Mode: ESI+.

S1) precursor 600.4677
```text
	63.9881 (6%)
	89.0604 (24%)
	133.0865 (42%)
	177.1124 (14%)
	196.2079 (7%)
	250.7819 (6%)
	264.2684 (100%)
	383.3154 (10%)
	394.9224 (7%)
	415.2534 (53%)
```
Ion formula probably C30H66NO10+. Class: Organooxygen compounds. Confidence 0.88. It comes off at 20.5 min.
Peaks:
  m/z 89.0604 C4H9O2+
  m/z 133.0865 C6H13O3+
  m/z 177.1124 C8H17O4+
  m/z 264.2684 C18H34N+
  m/z 415.2534 C18H39O10+

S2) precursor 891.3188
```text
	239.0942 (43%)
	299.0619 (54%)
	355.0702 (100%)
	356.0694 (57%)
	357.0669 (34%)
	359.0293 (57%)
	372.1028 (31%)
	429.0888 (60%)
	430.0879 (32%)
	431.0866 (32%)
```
Likely siloxane background ion. Confidence 0.95. It comes off at 20.6 min.

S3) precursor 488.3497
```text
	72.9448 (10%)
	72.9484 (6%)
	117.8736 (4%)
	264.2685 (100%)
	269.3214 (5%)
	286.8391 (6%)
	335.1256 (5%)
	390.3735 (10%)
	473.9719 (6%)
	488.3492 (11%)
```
Tentatively the lipid CerP 26:1;O2 (C26H52NO6P, [M+H-H2O]+). Confidence 0.51. It comes off at 21.3 min.
Peaks:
  m/z 264.2685 C18H34N+
  m/z 269.3214 C19H41+
  m/z 390.3735 C26H48NO+ loss of H3PO4
  m/z 488.3492 C26H51NO5P+ precursor

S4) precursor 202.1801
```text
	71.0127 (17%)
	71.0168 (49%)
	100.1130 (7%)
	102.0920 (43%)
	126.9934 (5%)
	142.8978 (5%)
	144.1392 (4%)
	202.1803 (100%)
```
C11H24NO2+; most likely C11H23NO2 as [M+H]+. No structure assigned. Confidence 0.76. It comes off at 19.8 min.
Peaks:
  m/z 71.0127 C3H3O2+
  m/z 100.1130 C6H14N+
  m/z 102.0920 C5H12NO+
  m/z 144.1392 C8H18NO+ loss of C3H6O
  m/z 202.1803 C11H24NO2+ precursor

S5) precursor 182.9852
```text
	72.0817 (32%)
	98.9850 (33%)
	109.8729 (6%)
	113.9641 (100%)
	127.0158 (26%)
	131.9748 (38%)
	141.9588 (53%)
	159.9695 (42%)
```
Probably not a sample metabolite as such: iron adduct ion, FeC5H7N2O2+. Confidence 0.93. It comes off at 21.5 min.

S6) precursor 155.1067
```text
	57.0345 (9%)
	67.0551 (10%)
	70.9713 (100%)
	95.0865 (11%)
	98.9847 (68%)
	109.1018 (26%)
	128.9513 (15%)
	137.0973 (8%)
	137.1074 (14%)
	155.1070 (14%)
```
C9H15O2+; most likely C9H14O2 as [M+H]+. No structure assigned. Some main peaks are unassigned, so the spectrum may be mixed. It comes off at 21.5 min.

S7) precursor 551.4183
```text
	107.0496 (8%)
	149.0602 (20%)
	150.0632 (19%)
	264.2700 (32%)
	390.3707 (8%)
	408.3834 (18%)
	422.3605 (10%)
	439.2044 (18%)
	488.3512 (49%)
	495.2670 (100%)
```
Ion formula probably C28H60N2O6P+. It comes off at 20.0 min.

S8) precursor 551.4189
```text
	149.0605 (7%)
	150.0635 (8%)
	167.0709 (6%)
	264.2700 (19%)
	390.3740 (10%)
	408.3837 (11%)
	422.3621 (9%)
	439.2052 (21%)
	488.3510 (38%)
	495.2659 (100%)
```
Ion formula probably C28H60N2O6P+. It comes off at 21.7 min.

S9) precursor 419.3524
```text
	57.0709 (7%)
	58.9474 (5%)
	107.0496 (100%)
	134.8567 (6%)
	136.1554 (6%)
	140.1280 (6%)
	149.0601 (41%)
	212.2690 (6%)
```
[M+H]+ of C27H46O3; a weak lead is octadecyl 3-(4-hydroxyphenyl)propanoate, CCCCCCCCCCCCCCCCCCOC(=O)CCc1ccc(O)cc1 or something close to it. Confidence 0.51. It comes off at 21.3 min.
Peaks:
  m/z 57.0709 C4H9+
  m/z 107.0496 C7H7O+
  m/z 149.0601 C9H9O2+
Possible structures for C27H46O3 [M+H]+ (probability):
  octadecyl 3-(4-hydroxyphenyl)propanoate, CCCCCCCCCCCCCCCCCCOC(=O)CCc1ccc(O)cc1 (22%)
  octadecyl 3-(2-hydroxyphenyl)propanoate, CCCCCCCCCCCCCCCCCCOC(=O)CCc1ccccc1O (22%)
  other (56%)

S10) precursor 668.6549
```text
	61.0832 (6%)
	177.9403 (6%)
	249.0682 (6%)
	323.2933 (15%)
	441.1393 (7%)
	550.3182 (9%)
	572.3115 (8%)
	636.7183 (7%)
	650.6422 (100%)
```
Ion formula probably C42H86NO4+. It comes off at 20.8 min.

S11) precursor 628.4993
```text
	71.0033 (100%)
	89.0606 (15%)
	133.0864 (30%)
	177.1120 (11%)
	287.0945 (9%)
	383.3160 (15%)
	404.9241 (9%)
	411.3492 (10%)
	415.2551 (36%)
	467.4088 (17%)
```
C32H70NO10+; most likely C32H66O10 as [M+NH4]+. No structure assigned. It comes off at 20.7 min.

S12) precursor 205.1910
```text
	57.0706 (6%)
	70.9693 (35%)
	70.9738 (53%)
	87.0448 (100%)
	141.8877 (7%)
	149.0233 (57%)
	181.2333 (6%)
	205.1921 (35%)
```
Small ions: 57.0706 C4H9+. It comes off at 20.9 min.

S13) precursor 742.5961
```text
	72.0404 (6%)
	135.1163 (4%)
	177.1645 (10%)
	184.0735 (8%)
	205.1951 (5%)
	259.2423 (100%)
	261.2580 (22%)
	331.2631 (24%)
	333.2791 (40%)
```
Ranked ion formulas (unconfirmed): C46H80NO6+ (82% of fragment height). It comes off at 20.1 min.

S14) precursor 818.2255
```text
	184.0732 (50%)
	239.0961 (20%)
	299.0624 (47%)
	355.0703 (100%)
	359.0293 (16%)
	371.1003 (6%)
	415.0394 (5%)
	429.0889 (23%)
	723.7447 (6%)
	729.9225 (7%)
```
Likely siloxane background ion. Confidence 0.95. It comes off at 19.9 min.

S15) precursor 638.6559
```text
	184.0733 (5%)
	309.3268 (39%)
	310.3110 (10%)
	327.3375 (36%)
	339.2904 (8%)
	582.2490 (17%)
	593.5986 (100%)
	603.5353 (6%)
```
Ranked ion formulas (unconfirmed): C40H84N3O2+ (55% of fragment height). Precursor loses C2H7N to 593.5986. It comes off at 20.2 min.

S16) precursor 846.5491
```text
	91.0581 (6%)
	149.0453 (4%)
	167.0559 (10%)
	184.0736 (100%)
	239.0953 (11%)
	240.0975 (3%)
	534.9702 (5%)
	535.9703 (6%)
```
Ion formula probably C44H81NO12P+. Class: Glycerophospholipids. Confidence 0.85. It comes off at 19.7 min.
Peaks:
  m/z 149.0453 C5H9O5+
  m/z 167.0559 C5H11O6+
  m/z 239.0953 C15H13NO2+•

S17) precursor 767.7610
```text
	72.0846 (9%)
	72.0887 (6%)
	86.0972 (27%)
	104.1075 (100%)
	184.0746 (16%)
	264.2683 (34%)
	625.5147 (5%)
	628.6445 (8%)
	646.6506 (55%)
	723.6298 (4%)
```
Tentatively the lipid Cer 48:1;O3 (C48H95NO4, [M+NH4]+). Confidence 0.51. It comes off at 21.4 min.
Peaks:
  m/z 86.0972 C5H12N+
  m/z 104.1075 C5H14NO+
  m/z 264.2683 C18H34N+

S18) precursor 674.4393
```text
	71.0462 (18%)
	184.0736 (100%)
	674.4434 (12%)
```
Ion formula probably C35H65NO9P+. Class: Glycerophospholipids. Confidence 0.80. It comes off at 21.3 min.

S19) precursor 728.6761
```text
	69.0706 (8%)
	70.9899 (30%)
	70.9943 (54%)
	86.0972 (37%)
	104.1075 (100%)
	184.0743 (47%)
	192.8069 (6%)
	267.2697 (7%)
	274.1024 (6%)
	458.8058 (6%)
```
Small ions: 104.1075 C5H14NO+, 86.0972 C5H12N+, 69.0706 C5H9+. Often a marker: 104.1075 (choline); isomers are possible. It comes off at 20.9 min.

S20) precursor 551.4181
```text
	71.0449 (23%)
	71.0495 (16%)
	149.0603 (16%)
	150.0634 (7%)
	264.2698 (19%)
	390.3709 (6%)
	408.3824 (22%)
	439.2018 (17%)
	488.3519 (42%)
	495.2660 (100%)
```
Ion formula probably C28H60N2O6P+. It comes off at 20.5 min.

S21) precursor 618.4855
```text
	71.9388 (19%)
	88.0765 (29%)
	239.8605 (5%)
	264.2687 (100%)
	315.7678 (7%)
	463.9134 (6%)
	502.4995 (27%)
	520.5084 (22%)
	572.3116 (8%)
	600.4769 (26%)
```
Likely the lipid CerP 34:1;O2 (C34H68NO6P, [M+H]+). Confidence 0.76. It comes off at 21.5 min.
Peaks:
  m/z 88.0765 C4H10NO+
  m/z 264.2687 C18H34N+
  m/z 520.5084 C34H66NO2+ loss of H3PO4
  m/z 600.4769 C34H67NO5P+ loss of H2O

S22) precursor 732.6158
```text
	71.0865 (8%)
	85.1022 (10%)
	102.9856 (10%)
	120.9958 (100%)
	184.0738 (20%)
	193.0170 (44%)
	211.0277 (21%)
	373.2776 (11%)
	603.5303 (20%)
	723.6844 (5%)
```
Ion formula probably C42H86NO6S+. Confidence 0.68. It comes off at 21.0 min.
Peaks:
  m/z 71.0865 C5H11+
  m/z 85.1022 C6H13+
  m/z 102.9856 C3H3O2S+
  m/z 120.9958 C3H5O3S+
  m/z 193.0170 C6H9O5S+
  m/z 211.0277 C6H11O6S+
  m/z 373.2776 C21H41O3S+
Possible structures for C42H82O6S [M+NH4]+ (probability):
  octadecyl 3-(3-octadecoxy-3-oxopropyl)sulfonylpropanoate, CCCCCCCCCCCCCCCCCCOC(=O)CCS(=O)(=O)CCC(=O)OCCCCCCCCCCCCCCCCCC (24%)
  other (76%)

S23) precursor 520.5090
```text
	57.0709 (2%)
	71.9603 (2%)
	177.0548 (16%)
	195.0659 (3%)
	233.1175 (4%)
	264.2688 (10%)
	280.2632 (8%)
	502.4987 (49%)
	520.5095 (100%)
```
C34H66NO2+; most likely C34H67NO3 as [M+H-H2O]+. No structure assigned. Confidence 0.71. It comes off at 21.8 min.
Peaks:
  m/z 264.2688 C18H34N+
  m/z 280.2632 C18H34NO+
  m/z 502.4987 C34H64NO+ loss of H2O
  m/z 520.5095 C34H66NO2+ precursor

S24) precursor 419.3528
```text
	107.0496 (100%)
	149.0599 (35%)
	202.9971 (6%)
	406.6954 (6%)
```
Ion formula probably C27H47O3+. Confidence 0.82. It comes off at 20.6 min.
Peaks:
  m/z 107.0496 C7H7O+
  m/z 149.0599 C9H9O2+
Possible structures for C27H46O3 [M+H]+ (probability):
  octadecyl 3-(4-hydroxyphenyl)propanoate, CCCCCCCCCCCCCCCCCCOC(=O)CCc1ccc(O)cc1 (25%)
  3-(4-hydroxyphenyl)propyl octadecanoate, CCCCCCCCCCCCCCCCCC(=O)OCCCc1ccc(O)cc1 (8%)
  21-(4-hydroxyphenyl)henicosanoic acid, O=C(O)CCCCCCCCCCCCCCCCCCCCc1ccc(O)cc1 (8%)
  nonadecyl 2-(4-hydroxyphenyl)acetate, CCCCCCCCCCCCCCCCCCCOC(=O)Cc1ccc(O)cc1 (5%)
  other (54%)

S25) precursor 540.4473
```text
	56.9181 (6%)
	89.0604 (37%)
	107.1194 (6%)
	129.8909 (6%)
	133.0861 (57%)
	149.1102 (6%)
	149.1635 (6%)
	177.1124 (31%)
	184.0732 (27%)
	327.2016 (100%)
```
[M+NH4]+ of C28H58O8; a weak lead is CCCCCCCCCCCCCCOCCOCCOCCOCCOCCOCCOCCO or something close to it. Class: Organooxygen compounds. Confidence 0.57. It comes off at 20.5 min.
Peaks:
  m/z 327.2016 C14H31O8+
Possible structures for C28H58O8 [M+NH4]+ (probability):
  CCCCCCCCCCCCCCOCCOCCOCCOCCOCCOCCOCCO (57%)
  other (43%)

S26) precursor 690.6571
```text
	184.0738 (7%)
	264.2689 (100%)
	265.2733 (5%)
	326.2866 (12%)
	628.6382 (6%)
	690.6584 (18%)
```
Ranked ion formulas (unconfirmed): C48H84NO+ (55% of fragment height). It comes off at 21.4 min.

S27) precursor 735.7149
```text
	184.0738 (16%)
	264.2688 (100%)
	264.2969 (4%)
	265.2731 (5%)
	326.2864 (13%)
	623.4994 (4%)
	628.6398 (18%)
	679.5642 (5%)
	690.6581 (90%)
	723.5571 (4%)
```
Ranked ion formulas (unconfirmed): C50H91N2O+ (45% of fragment height). Precursor loses C2H7N to 690.6581. It comes off at 21.4 min.

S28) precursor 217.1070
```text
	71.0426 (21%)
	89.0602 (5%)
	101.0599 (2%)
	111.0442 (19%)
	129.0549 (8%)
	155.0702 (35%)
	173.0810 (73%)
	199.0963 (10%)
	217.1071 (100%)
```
[M+H]+ of C10H16O5; best candidate, uncertain: Lactone G (AA-DEG), O=C1CCCCC(=O)OCCOCCO1. This scan alone may not settle the call. Confidence 0.58. It comes off at 19.6 min.
Peaks:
  m/z 89.0602 C4H9O2+
  m/z 111.0442 C6H7O2+
  m/z 129.0549 C6H9O3+ loss of C4H8O2
  m/z 155.0702 C8H11O3+ loss of C2H6O2
  m/z 173.0810 C8H13O4+ loss of C2H4O
  m/z 199.0963 C10H15O4+ loss of H2O
  m/z 217.1071 C10H17O5+ precursor
Possible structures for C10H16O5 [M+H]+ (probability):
  Lactone G (AA-DEG), O=C1CCCCC(=O)OCCOCCO1 (58%)
  other (42%)

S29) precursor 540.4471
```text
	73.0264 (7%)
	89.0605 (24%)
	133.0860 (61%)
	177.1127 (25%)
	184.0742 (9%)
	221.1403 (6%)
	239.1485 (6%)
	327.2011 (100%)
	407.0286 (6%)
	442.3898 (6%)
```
[M+NH4]+ of C28H58O8; a weak lead is CCCCCCCCCCCCCCOCCOCCOCCOCCOCCOCCOCCO or something close to it. Class: Organooxygen compounds. Confidence 0.57. It comes off at 21.3 min.
Peaks:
  m/z 239.1485 C10H23O6+
  m/z 327.2011 C14H31O8+
  m/z 442.3898 C26H52NO4+ loss of C2H10O4
Possible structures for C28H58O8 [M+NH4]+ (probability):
  CCCCCCCCCCCCCCOCCOCCOCCOCCOCCOCCOCCO (57%)
  other (43%)

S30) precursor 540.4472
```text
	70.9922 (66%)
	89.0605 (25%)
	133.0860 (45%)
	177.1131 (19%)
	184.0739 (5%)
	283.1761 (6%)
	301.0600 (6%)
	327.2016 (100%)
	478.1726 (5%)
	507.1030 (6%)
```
C28H62NO8+; most likely C28H58O8 as [M+NH4]+. No structure assigned. Confidence 0.83. It comes off at 19.8 min.
Peaks:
  m/z 283.1761 C12H27O7+
  m/z 327.2016 C14H31O8+
Possible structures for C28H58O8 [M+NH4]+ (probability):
  CCCCCCCCCCCCCCOCCOCCOCCOCCOCCOCCOCCO (19%)
  CCCCCCCCCCCCC(C)OCCOCCOCCOCCOCCOCCOCCO (in silico) (5%)
  other (76%)

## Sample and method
MS platform: Q Exactive
Run type: standard
Material: lipid standard mix
Project: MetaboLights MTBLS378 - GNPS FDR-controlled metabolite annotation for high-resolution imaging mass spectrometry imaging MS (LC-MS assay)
Keywords: GNPS Metabolomics MetaboLights
Accession: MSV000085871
